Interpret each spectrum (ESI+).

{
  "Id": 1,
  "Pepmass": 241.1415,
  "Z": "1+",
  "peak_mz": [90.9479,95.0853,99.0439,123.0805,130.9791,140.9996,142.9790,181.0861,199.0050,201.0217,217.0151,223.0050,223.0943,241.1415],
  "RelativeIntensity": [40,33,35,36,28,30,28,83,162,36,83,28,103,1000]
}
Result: Fragments with one fitting formula: 123.0805 C8H11O+, 95.0853 C7H11+. Retention time: 86 s.

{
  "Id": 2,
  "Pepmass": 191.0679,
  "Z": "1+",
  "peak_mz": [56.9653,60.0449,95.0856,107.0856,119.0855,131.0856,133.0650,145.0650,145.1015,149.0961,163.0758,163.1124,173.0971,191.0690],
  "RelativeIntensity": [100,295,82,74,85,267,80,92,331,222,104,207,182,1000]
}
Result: Ion formula C9H12NaO3+; adduct and structure open. Another ion of the same compound would help confirm this. Retention time: 93 s.

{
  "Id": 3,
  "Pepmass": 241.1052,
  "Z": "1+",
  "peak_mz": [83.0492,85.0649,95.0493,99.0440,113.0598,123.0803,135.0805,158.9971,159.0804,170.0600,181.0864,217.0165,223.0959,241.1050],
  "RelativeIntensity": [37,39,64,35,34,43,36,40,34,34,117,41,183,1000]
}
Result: Tentative formulas, best first: C11H14N4NaO+ (score 0.08, explains 57%). Precursor loses H2O to 223.0959. Fragments with one fitting formula: 135.0805 C9H11O+, 113.0598 C6H9O2+, 85.0649 C5H9O+, 83.0492 C5H7O+. Retention time: 98 s.

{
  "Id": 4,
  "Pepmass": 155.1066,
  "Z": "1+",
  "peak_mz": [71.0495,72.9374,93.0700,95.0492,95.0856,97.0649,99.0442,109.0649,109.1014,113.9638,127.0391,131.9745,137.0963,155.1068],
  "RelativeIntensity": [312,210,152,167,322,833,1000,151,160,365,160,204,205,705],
  "annotation": ["C4H7O+","","C7H9+","C6H7O+","C7H11+","C6H9O+","C5H7O2+","C7H9O+","C8H13+","","","","C9H13O+","C9H15O2+ precursor"]
}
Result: C9H15O2+; most likely C9H14O2 as [M+H]+. No structure assigned. (p = 0.86). Retention time: 85 s.

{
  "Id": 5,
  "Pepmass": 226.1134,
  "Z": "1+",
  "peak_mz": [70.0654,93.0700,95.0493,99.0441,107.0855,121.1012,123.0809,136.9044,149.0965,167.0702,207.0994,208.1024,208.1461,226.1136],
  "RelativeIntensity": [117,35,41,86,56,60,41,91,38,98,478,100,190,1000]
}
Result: Fragments with one fitting formula: 149.0965 C10H13O+. Retention time: 96 s.

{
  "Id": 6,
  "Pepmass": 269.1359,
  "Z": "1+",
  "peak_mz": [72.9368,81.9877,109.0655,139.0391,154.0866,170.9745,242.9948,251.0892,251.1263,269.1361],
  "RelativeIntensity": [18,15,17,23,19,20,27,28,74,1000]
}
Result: Precursor loses H2O to 251.1263. Retention time: 98 s.

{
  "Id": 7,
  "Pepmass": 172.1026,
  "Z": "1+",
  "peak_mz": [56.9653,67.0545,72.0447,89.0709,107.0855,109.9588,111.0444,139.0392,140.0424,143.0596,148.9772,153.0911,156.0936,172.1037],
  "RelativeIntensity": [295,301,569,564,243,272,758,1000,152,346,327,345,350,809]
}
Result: No confident match or formula. Retention time: 99 s.

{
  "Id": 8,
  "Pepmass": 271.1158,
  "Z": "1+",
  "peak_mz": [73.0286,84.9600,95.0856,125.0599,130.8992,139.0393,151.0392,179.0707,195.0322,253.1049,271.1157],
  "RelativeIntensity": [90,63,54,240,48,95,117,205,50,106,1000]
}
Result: Tentative formulas, best first: C11H20NaO6+ (score 0.52, explains 78%). The first would be C11H20O6 as [M+Na]+. If C11H20NaO6+: fragments: 253.1049 C11H18NaO5+, 179.0707 C10H11O3+, 151.0392 C8H7O3+, 139.0393 C7H7O3+, 125.0599 C7H9O2+, 95.0856 C7H11+, 73.0286 C3H5O2+. Precursor loses H2O to 253.1049. Retention time: 90 s.

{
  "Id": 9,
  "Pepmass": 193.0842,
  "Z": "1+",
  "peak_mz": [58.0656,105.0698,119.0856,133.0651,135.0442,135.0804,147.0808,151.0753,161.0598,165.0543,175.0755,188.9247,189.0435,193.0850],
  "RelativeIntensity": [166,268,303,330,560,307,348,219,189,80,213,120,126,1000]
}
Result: Best ion formula, uncertain: C9H14NaO3+. This spectrum alone may not be enough to confirm it. Retention time: 92 s.

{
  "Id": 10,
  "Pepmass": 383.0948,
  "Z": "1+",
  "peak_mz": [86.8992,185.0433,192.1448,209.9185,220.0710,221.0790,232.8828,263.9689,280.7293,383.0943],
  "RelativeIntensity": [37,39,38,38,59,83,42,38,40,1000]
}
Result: Best ion formula, uncertain: C15H20NaO10+. Retention time: 91 s.

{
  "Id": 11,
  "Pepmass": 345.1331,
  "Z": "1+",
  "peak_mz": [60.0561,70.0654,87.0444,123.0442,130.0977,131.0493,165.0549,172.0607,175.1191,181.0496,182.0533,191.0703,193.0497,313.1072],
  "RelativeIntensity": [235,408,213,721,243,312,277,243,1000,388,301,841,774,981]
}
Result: Precursor loses CH4O to 313.1072. Fragments with one fitting formula: 130.0977 C5H12N3O+, 123.0442 C7H7O2+, 87.0444 C4H7O2+, 70.0654 C4H8N+. Often a marker: 70.0654 (proline immonium); isomers are possible. Retention time: 99 s.

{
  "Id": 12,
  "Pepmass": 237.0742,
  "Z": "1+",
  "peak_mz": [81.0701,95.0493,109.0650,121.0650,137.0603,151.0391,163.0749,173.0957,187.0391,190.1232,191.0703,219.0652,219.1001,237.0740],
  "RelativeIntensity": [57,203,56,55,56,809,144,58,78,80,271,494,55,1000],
  "annotation": ["C6H9+","C6H7O+","C7H9O+","C8H9O+","C8H9O2+","C8H7O3+","C10H11O2+","","","","","","","C10H14NaO5+ precursor"]
}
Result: Best ion formula, uncertain: C10H14NaO5+. Another ion of the same compound would help confirm this. (p = 0.74). Retention time: 79 s.

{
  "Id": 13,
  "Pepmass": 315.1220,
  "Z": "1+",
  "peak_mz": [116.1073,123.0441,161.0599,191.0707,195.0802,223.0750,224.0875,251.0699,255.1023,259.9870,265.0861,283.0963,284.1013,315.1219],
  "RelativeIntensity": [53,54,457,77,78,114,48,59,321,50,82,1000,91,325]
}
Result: Tentative formulas, best first: C18H19O5+ (score 0.88, explains 77%). The first would be C18H18O5 as [M+H]+. If C18H19O5+: assigned ions: 283.0963 C17H15O4+, 265.0861 C17H13O3+, 255.1023 C16H15O3+, 251.0699 C16H11O3+, 223.0750 C15H11O2+, 195.0802 C14H11O+, 191.0707 C11H11O3+, 161.0599 C10H9O2+, 123.0441 C7H7O2+. Precursor loses CH4O to 283.0963, C2H4O2 to 255.1023. Retention time: 98 s.

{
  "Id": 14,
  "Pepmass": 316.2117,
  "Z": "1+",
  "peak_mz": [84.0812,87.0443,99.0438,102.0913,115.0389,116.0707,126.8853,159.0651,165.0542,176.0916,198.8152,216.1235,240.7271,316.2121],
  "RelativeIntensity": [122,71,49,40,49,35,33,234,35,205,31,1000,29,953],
  "annotation": ["C5H10N+","C4H7O2+","C5H7O2+","C5H12NO+","C5H7O3+","","","C7H11O4+","","C7H14NO4+","","C10H18NO4+","","C16H30NO5+ precursor"]
}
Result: [M+H]+ of C16H29NO5; best candidate, uncertain: COC(=O)CCC(=O)OCCN1C(C)(C)CC(O)CC1(C)C. (p = 0.64). Retention time: 75 s.
Candidates for C16H29NO5 [M+H]+, with the chance of each: 64% COC(=O)CCC(=O)OCCN1C(C)(C)CC(O)CC1(C)C | 6% C=C(CC(=O)OC)OOCCN1C(C)(C)CC(O)CC1(C)C | 3% COC(=O)CCC(=O)OCCN1C(C)(C)CCC(O)C1(C)C | 27% not listed

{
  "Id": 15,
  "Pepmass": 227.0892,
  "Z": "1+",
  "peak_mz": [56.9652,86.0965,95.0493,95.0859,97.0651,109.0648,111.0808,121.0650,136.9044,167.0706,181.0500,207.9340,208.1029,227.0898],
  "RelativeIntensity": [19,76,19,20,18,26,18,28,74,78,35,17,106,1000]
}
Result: Fragments with one fitting formula: 111.0808 C7H11O+, 97.0651 C6H9O+, 95.0859 C7H11+. Retention time: 83 s.

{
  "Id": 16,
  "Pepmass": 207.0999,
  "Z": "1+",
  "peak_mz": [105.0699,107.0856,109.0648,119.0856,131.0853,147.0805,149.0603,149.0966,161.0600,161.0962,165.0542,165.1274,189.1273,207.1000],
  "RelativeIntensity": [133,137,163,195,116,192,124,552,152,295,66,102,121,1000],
  "annotation": ["C8H9+","C8H11+","C7H9O+","C9H11+","C10H11+","C10H11O+","","C10H13O+","","","","","","C10H16NaO3+ precursor"]
}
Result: Best ion formula, uncertain: C10H16NaO3+. (p = 0.77). Retention time: 85 s.

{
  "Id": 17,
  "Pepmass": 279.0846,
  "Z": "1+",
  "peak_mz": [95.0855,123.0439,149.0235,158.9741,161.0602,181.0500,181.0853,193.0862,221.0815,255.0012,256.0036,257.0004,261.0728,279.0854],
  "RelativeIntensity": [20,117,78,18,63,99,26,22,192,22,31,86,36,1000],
  "annotation": ["C7H11+","C7H7O2+","C8H5O3+","","C10H9O2+","C9H9O4+","C10H13O3+","C11H13O3+","C12H13O4+","","","","C12H14NaO5+","C12H16NaO6+ precursor"]
}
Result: Best ion formula, uncertain: C12H16NaO6+. A better scan would help confirm this. (p = 0.73). Retention time: 75 s.

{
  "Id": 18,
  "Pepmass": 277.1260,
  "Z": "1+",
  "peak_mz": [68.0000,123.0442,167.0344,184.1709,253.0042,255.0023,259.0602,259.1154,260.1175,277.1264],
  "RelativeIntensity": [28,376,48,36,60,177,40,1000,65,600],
  "annotation": ["","C7H7O2+","","","","","","C10H20NaO6+","","C10H22NaO7+ precursor"]
}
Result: C10H22NaO7+; most likely C10H22O7 as [M+Na]+. No structure assigned. A better scan would help confirm this. (p = 0.71). Retention time: 73 s.

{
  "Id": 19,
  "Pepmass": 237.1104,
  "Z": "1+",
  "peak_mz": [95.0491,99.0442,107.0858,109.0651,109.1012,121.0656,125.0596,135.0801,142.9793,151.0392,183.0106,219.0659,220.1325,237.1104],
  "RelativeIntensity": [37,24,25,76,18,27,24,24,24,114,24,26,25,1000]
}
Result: Fragments with one fitting formula: 109.1012 C8H13+, 109.0651 C7H9O+, 107.0858 C8H11+, 99.0442 C5H7O2+, 95.0491 C6H7O+. Retention time: 93 s.

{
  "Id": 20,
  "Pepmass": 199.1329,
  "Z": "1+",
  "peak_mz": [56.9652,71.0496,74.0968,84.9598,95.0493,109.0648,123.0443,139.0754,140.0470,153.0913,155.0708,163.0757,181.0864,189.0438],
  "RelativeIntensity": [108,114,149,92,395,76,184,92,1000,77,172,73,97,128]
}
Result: C11H19O3+; most likely C11H18O3 as [M+H]+. No structure assigned. Retention time: 93 s.

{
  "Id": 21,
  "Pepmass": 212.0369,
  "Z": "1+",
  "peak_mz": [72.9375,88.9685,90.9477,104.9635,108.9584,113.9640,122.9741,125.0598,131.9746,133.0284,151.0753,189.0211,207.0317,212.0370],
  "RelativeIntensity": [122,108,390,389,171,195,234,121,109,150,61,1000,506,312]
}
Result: Reads as iron adduct ion (FeC8H14NO2+). (p = 0.92). Retention time: 82 s.

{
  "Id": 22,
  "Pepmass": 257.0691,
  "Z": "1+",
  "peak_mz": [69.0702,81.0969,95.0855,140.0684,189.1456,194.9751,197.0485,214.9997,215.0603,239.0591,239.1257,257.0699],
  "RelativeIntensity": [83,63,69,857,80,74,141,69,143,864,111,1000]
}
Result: Precursor loses H2O to 239.0591, C2H4O2 to 197.0485. Fragments with one fitting formula: 95.0855 C7H11+, 69.0702 C5H9+. Retention time: 89 s.

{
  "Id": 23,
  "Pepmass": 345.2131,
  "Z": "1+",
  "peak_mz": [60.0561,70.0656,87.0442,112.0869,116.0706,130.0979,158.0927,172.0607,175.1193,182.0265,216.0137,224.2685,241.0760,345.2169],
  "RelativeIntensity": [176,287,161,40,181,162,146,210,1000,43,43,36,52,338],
  "annotation": ["","C4H8N+","C4H7O2+","","C5H10NO2+","C5H12N3O+","C6H12N3O2+","C7H10NO4+","C6H15N4O2+","","","","","C15H29N4O5+ precursor"]
}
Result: Best ion formula, uncertain: C15H29N4O5+. (p = 0.66). Retention time: 76 s.
Candidates for C15H28N4O5 [M+H]+, with the chance of each: 14% N=C(N)NCCCC(NC(=O)CCCCCCCC(=O)O)C(=O)O (in silico) | 86% not listed

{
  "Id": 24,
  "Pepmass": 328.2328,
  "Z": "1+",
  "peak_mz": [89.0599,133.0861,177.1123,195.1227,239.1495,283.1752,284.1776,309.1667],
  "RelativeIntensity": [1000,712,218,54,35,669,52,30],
  "annotation": ["C4H9O2+","","C8H17O4+","C8H19O5+","","C12H27O7+","",""]
}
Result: [M+NH4]+ of C14H30O7; best candidate, uncertain: CCOCCOCCOCCOCCOCCOCCO. Likely class: Organooxygen compounds. (p = 0.63). Retention time: 96 s.
Candidates for C14H30O7 [M+NH4]+, with the chance of each: 63% CCOCCOCCOCCOCCOCCOCCO | 37% not listed

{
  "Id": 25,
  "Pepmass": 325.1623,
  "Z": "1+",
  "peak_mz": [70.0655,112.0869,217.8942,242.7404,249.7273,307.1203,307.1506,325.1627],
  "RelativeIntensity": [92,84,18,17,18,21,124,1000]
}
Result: Tentative formulas, best first: C13H21N6O4+ (score 0.69, explains 63%). The first would be C13H20N6O4 as [M+H]+. If C13H21N6O4+: fragments: 307.1506 C13H19N6O3+, 112.0869 C5H10N3+, 70.0655 C4H8N+. Retention time: 88 s.

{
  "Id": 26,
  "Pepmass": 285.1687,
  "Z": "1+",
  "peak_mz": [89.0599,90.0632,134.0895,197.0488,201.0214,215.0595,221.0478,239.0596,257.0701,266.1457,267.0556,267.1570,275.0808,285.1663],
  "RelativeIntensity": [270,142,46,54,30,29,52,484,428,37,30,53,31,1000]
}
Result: Best ion formula, uncertain: C13H26NaO5+. Retention time: 94 s.

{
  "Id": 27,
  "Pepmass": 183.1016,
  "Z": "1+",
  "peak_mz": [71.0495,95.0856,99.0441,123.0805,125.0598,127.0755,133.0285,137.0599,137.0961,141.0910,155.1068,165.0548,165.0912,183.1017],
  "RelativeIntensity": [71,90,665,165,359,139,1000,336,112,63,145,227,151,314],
  "annotation": ["C4H7O+","C7H11+","C5H7O2+","C8H11O+","C7H9O2+","C7H11O2+","","C8H9O2+","C9H13O+","C8H13O2+","C9H15O2+","","C10H13O2+","C10H15O3+ precursor"]
}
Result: C10H15O3+; most likely C10H14O3 as [M+H]+. No structure assigned. (p = 0.84). Retention time: 81 s.

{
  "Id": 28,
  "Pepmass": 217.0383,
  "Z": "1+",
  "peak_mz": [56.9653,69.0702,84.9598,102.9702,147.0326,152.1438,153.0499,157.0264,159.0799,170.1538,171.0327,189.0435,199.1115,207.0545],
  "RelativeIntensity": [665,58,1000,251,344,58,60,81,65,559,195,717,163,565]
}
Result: Reads as calcium adduct ion (CaC7H13O5+). (p = 0.69). Retention time: 91 s.

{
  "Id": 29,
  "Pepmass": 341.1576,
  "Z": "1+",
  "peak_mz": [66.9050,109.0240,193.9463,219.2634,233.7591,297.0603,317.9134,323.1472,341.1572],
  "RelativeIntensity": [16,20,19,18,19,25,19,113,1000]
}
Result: Best ion formula, uncertain: C15H26NaO7+. A better scan would help confirm this. Retention time: 98 s.

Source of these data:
Acquired on: Q Exactive
Study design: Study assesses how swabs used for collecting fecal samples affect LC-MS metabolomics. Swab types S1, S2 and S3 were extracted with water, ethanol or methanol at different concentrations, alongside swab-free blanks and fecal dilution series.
Run type: blank
Method: C18 RP-UHPLC Q Exactive positive
Data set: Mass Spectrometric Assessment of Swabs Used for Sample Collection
